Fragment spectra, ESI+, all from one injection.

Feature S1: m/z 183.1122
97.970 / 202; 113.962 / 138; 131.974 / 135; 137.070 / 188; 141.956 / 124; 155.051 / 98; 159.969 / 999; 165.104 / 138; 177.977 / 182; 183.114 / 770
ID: Neutral losses: C2H6O to 137.070. No formula scored well. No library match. Eluted at 60 s.

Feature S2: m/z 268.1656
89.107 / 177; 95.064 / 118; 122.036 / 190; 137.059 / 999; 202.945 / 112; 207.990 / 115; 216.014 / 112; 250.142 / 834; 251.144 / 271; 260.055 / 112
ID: Small ions: 89.107 C4H13N2+. No formula scored well. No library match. Eluted at 66 s.

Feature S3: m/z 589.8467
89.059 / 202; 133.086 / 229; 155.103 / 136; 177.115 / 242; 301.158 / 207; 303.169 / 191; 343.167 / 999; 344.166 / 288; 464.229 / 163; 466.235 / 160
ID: Small ions: 89.059 C4H9O2+. No formula scored well. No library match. Eluted at 257 s.

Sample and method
Sample origin: Homo sapiens
Acquired on: impact
Study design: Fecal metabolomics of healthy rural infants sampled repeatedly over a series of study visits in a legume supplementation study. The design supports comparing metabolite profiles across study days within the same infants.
Extract: ethanol-water (9:1)
Method: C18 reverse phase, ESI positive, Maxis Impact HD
Material: feces
Clinical group: healthy
Time: day 18
Data set: Malawi Legume Study
Tags: Stool, metabolomics
Repository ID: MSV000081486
